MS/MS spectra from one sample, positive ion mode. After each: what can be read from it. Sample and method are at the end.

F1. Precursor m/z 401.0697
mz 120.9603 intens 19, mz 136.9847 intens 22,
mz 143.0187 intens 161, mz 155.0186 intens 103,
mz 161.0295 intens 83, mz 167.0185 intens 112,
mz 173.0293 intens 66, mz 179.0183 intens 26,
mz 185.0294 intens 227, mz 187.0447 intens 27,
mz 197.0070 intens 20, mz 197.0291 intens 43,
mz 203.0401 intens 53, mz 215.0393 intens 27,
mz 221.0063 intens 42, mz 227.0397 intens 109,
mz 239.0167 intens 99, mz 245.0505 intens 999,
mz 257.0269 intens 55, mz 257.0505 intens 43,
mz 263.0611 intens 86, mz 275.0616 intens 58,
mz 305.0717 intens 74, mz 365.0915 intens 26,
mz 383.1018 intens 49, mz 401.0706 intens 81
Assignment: Candidate ion formulas, none certain: C10H18N4O11P+ (score 0.08, explains 92%). Elutes at 21 s.

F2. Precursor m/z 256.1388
mz 75.0443 intens 35, mz 81.0334 intens 16,
mz 83.0492 intens 18, mz 85.0285 intens 39,
mz 87.0439 intens 14, mz 89.0598 intens 28,
mz 97.0284 intens 761 "C5H5O2+ (C4H17NO5 lost)", mz 97.0648 intens 29,
mz 99.0437 intens 20, mz 111.0439 intens 13,
mz 113.0595 intens 40, mz 115.0389 intens 178 "C5H7O3+ (C4H15NO4 lost)",
mz 117.0547 intens 11, mz 129.0181 intens 14,
mz 133.0493 intens 40, mz 133.0858 intens 13,
mz 141.0547 intens 100 "C7H9O3+ (C2H13NO4 lost)", mz 150.0768 intens 12,
mz 153.0544 intens 42 "C8H9O3+ (CH13NO4 lost)", mz 158.9277 intens 23,
mz 171.0650 intens 999 "C8H11O4+ (CH11NO3 lost)", mz 189.0393 intens 28,
mz 189.0757 intens 154 "C8H13O5+ (CH9NO2 lost)", mz 203.0564 intens 18,
mz 204.9323 intens 12, mz 217.7861 intens 11,
mz 224.1125 intens 41 "C8H18NO6+ (CH4O lost)", mz 232.9273 intens 44,
mz 250.9383 intens 15
Assignment: Ion C9H22NO7+, likely [M+NH4]+ of C9H18O7; structure open. (p = 0.86). Elutes at 26 s.

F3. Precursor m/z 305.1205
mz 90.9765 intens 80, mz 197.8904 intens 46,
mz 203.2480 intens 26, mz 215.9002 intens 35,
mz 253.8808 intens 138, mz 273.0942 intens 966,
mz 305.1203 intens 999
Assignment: Candidate ion formulas, none certain: C17H21O3S+ (score 0.13, explains 45%). Neutral losses: CH4O to 273.0942. Elutes at 31 s.

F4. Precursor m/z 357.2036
mz 90.9766 intens 205, mz 171.0764 intens 23,
mz 220.9345 intens 164, mz 259.1308 intens 518 "C14H20NaO3+ (C6H10O lost)",
mz 288.9209 intens 60, mz 357.2031 intens 999 "C20H30NaO4+ (precursor)"
Assignment: Tentative composition C20H30NaO4+. (p = 0.64). Elutes at 287 s.

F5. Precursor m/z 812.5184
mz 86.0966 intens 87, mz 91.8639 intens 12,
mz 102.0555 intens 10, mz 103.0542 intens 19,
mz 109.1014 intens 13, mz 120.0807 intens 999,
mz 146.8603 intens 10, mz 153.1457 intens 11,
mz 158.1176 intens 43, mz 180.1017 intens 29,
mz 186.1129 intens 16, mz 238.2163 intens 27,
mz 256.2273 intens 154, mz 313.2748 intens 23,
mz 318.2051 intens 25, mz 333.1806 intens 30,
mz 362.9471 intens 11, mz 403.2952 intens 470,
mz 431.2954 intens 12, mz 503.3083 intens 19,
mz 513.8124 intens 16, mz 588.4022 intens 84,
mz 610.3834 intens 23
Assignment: By mass alone: 120.0807 C8H10N+, 86.0966 C5H12N+. Elutes at 375 s.

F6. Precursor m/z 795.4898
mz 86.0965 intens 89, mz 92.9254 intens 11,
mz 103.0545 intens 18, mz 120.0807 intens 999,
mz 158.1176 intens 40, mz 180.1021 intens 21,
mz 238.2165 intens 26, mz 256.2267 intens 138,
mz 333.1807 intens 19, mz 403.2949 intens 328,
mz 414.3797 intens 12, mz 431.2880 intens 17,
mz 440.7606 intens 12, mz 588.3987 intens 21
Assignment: By mass alone: 120.0807 C8H10N+, 86.0965 C5H12N+. Elutes at 375 s.

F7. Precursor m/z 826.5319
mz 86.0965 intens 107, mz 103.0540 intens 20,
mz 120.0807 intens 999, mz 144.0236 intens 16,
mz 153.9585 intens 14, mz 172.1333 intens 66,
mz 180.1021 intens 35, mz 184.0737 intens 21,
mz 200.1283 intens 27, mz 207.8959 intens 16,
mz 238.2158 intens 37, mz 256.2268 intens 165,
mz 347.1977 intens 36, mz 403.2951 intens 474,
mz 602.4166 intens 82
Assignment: By mass alone: 172.1333 C9H18NO2+, 120.0807 C8H10N+, 86.0965 C5H12N+. Elutes at 394 s.

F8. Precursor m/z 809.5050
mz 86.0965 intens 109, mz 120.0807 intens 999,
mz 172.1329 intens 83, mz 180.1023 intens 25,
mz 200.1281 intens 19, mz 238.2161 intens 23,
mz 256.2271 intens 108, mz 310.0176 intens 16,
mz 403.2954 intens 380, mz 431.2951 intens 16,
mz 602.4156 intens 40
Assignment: By mass alone: 172.1329 C9H18NO2+, 120.0807 C8H10N+, 86.0965 C5H12N+. Elutes at 395 s.

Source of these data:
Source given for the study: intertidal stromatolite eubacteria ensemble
MS platform: Q Exactive
Preparation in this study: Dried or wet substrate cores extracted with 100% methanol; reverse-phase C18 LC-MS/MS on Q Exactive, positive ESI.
Material: stromatolite substrate core
Core depth: middle
Extract: methanol (100%)
Setting: Middle of pool
Time: day 1
Method: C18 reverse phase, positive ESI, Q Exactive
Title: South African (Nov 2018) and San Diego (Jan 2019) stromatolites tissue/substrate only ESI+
